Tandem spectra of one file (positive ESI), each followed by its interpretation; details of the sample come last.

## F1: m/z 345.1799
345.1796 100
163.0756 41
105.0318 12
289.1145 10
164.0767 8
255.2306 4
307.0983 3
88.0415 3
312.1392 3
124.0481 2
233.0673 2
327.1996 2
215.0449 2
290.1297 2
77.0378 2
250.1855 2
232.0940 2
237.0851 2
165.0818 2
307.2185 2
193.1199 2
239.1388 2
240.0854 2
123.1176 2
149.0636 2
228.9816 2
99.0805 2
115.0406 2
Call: Likely formula C19H24N2O4 ([M+H]+, ion C19H25N2O4+). A better scan would help confirm this. (p = 0.71). Observed at 342 s.
Peak formulas, by exact mass: 77.0378 = C6H5+; 163.0756 = C10H11O2+; 215.0449 = C11H7N2O3+; 239.1388 = C12H19N2O3+; 345.1796 = C19H25N2O4+ (precursor)

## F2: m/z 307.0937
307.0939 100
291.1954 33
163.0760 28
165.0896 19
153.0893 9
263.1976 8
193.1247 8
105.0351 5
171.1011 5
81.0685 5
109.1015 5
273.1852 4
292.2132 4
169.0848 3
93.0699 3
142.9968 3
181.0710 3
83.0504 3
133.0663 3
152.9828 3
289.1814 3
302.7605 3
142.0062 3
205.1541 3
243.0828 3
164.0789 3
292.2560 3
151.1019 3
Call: Tentative composition C17H16NaO4+. Observed at 342 s.

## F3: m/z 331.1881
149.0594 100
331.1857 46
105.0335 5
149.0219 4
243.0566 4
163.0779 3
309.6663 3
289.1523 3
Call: Tentative composition C18H28NaO4+. (p = 0.59). Observed at 342 s.
Peak formulas, by exact mass: 105.0335 = C7H5O+; 149.0594 = C9H9O2+; 331.1857 = C18H28NaO4+ (precursor)

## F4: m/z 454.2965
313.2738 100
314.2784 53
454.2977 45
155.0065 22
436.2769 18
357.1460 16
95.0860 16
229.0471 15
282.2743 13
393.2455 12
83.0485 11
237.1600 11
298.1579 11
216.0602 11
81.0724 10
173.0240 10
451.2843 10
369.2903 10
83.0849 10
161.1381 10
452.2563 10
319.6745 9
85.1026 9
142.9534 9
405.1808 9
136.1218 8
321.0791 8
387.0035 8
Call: Tentative composition C28H40NO4+. A better scan would help confirm this. Observed at 344 s.

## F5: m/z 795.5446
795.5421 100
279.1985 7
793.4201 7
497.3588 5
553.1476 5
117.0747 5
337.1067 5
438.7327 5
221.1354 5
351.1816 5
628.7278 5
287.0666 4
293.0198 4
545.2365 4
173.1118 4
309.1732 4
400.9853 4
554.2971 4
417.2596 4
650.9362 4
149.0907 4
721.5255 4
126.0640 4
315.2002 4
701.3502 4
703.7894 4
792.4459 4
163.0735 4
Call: Tentative composition C39H80NaO14+. Another ion of the same compound would help confirm this. Observed at 345 s.

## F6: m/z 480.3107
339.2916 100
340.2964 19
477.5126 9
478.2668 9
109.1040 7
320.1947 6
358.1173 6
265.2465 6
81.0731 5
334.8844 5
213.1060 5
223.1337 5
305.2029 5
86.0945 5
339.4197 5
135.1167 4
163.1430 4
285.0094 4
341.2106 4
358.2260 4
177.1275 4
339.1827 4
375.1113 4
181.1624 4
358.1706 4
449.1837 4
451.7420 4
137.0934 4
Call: Tentative composition C30H42NO4+. (p = 0.79). Observed at 345 s.
Peak formulas, by exact mass: 135.1167 = C10H15+; 177.1275 = C12H17O+; 339.2916 = C24H37N+•; 341.2106 = C22H29O3+

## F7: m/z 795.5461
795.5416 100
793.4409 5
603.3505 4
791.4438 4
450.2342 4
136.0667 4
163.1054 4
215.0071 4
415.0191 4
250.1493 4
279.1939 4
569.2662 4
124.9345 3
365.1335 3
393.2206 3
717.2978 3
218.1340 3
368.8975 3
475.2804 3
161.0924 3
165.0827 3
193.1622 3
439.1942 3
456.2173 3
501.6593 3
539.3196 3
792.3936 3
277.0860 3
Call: Tentative composition C39H80NaO14+. Another ion of the same compound would help confirm this. Observed at 346 s.

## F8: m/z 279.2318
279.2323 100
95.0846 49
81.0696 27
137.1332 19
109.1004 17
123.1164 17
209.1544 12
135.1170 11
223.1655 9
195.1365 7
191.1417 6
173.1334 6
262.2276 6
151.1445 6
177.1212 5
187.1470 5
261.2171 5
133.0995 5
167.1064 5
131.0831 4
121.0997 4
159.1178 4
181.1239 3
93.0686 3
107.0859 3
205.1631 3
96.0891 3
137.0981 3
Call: Probably FA 18:3, C18H30O2, as [M+H]+. (p = 0.80). Observed at 347 s.
Peak formulas, by exact mass: 81.0696 = C6H9+; 95.0846 = C7H11+; 107.0859 = C8H11+; 109.1004 = C8H13+; 123.1164 = C9H15+; 135.1170 = C10H15+; 167.1064 = C10H15O2+; 191.1417 = C13H19O+; 195.1365 = C12H19O2+; 262.2276 = C18H30O+•; 279.2323 = C18H31O2+ (precursor)

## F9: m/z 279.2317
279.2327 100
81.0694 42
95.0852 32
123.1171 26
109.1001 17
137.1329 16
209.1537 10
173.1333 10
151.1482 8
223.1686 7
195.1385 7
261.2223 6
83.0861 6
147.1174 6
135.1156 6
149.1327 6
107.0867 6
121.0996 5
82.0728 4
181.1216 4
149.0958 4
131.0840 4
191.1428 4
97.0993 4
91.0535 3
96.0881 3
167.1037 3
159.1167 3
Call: Probably FA 18:3, C18H30O2, as [M+H]+. (p = 0.82). Observed at 348 s.
Peak formulas, by exact mass: 81.0694 = C6H9+; 83.0861 = C6H11+; 91.0535 = C7H7+; 95.0852 = C7H11+; 109.1001 = C8H13+; 123.1171 = C9H15+; 135.1156 = C10H15+; 137.1329 = C10H17+; 149.0958 = C10H13O+; 149.1327 = C11H17+; 151.1482 = C11H19+; 181.1216 = C11H17O2+; 191.1428 = C13H19O+; 209.1537 = C13H21O2+; 223.1686 = C14H23O2+; 279.2327 = C18H31O2+ (precursor)

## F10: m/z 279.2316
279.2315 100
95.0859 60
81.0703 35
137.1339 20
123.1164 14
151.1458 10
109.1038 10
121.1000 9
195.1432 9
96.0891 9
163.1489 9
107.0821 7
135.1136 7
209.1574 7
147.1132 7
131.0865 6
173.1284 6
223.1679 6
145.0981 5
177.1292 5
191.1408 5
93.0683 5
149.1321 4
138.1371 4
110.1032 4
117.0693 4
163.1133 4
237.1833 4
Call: Composition C18H31O2+; not identified further. A better scan would help confirm this. (p = 0.97). Observed at 349 s.
Peak formulas, by exact mass: 81.0703 = C6H9+; 95.0859 = C7H11+; 117.0693 = C9H9+; 121.1000 = C9H13+; 123.1164 = C9H15+; 149.1321 = C11H17+; 223.1679 = C14H23O2+; 237.1833 = C15H25O2+; 279.2315 = C18H31O2+ (precursor)

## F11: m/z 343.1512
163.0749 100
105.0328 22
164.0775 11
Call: No confident formula. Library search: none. Observed at 351 s.

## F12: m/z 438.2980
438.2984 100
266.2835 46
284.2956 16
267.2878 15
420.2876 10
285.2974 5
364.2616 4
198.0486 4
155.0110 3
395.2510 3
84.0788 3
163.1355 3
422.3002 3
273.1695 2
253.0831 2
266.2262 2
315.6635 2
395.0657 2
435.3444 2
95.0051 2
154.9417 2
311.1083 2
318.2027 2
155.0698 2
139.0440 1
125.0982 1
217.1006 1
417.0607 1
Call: A weak lead: LPE O-16:1, C21H44NO6P, [M+H]+. A better scan would help confirm this. (p = 0.54). Observed at 351 s.
Peak formulas, by exact mass: 253.0831 = C9H18O6P+; 266.2835 = C18H36N+; 420.2876 = C21H43NO5P+; 438.2984 = C21H45NO6P+ (precursor)

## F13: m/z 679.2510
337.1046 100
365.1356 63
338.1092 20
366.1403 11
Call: Formula candidates: C38H40NaO10+, score 0.37. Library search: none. Observed at 352 s.

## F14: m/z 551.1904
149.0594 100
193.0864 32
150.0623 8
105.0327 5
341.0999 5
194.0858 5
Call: Likely formula C30H30O10 ([M+H]+, ion C30H31O10+). A better scan would help confirm this. (p = 0.79). Observed at 354 s.
Peak formulas, by exact mass: 105.0327 = C7H5O+; 149.0594 = C9H9O2+; 341.0999 = C19H17O6+
Ranked candidates for C30H30O10 [M+H]+: 0.14 O=C(OCCOCCOC(=O)c1ccccc1C(=O)OCCOCCOC(=O)c1ccccc1)c1ccccc1 (in silico); 0.86 other

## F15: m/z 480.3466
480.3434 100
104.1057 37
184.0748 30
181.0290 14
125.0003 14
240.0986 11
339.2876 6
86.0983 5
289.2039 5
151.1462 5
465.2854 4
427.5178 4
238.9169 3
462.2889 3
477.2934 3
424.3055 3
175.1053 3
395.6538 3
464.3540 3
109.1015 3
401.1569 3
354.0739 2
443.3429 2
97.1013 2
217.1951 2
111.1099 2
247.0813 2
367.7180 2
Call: Tentative composition C24H51NO6P+. A better scan would help confirm this. Observed at 355 s.

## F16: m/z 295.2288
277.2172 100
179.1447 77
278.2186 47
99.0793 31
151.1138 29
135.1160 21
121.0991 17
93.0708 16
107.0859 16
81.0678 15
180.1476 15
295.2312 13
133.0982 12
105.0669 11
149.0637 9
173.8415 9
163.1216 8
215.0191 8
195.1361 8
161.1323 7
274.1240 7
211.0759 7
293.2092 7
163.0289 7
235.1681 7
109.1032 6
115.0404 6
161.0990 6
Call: Mass differences fit H2O to 277.2172. No confident formula. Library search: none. Observed at 355 s.

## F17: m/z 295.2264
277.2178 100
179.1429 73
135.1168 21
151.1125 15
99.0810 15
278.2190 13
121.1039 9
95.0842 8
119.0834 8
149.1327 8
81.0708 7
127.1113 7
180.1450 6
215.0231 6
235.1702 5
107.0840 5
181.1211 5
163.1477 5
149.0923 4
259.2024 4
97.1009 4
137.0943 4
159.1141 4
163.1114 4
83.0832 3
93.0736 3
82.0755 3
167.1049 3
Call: Composition C18H31O3+; not identified further. A better scan would help confirm this. Observed at 356 s.

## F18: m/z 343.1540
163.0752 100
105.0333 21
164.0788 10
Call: Likely Di(propylene glycol) dibenzoate, CC(COCC(C)OC(=O)c1ccccc1)OC(=O)c1ccccc1 or a close isomer (C20H22O5, [M+H]+). Class: Benzene and substituted derivatives. (p = 0.84). Observed at 357 s.
Peak formulas, by exact mass: 105.0333 = C7H5O+; 163.0752 = C10H11O2+
Ranked candidates for C20H22O5 [M+H]+: 0.34 Di(propylene glycol) dibenzoate, CC(COCC(C)OC(=O)c1ccccc1)OC(=O)c1ccccc1; 0.11 2-(2-benzoyloxypropoxy)propyl benzoate, CC(COC(=O)c1ccccc1)OCC(C)OC(=O)c1ccccc1; 0.10 3-(3-benzoyloxypropoxy)propyl benzoate, O=C(OCCCOCCCOC(=O)c1ccccc1)c1ccccc1; 0.09 2-(1-benzoyloxypropan-2-yloxy)propyl benzoate, CC(COC(=O)c1ccccc1)OC(C)COC(=O)c1ccccc1; 0.36 other

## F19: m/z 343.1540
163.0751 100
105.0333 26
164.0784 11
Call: Likely Di(propylene glycol) dibenzoate, CC(COCC(C)OC(=O)c1ccccc1)OC(=O)c1ccccc1 or a close isomer (C20H22O5, [M+H]+). Class: Benzene and substituted derivatives. (p = 0.84). Observed at 359 s.
Peak formulas, by exact mass: 105.0333 = C7H5O+; 163.0751 = C10H11O2+
Ranked candidates for C20H22O5 [M+H]+: 0.34 Di(propylene glycol) dibenzoate, CC(COCC(C)OC(=O)c1ccccc1)OC(=O)c1ccccc1; 0.11 2-(2-benzoyloxypropoxy)propyl benzoate, CC(COC(=O)c1ccccc1)OCC(C)OC(=O)c1ccccc1; 0.10 3-(3-benzoyloxypropoxy)propyl benzoate, O=C(OCCCOCCCOC(=O)c1ccccc1)c1ccccc1; 0.09 2-(1-benzoyloxypropan-2-yloxy)propyl benzoate, CC(COC(=O)c1ccccc1)OC(C)COC(=O)c1ccccc1; 0.36 other

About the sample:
Sample origin: Homo sapiens
Instrument: maXis
Study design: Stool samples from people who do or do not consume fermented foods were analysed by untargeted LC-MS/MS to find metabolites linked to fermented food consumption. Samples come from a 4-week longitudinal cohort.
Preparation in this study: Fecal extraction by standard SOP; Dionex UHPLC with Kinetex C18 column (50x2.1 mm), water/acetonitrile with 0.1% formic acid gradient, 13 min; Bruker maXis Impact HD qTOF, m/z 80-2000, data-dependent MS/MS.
Material: feces
Data set: Danone fermentation study
Repository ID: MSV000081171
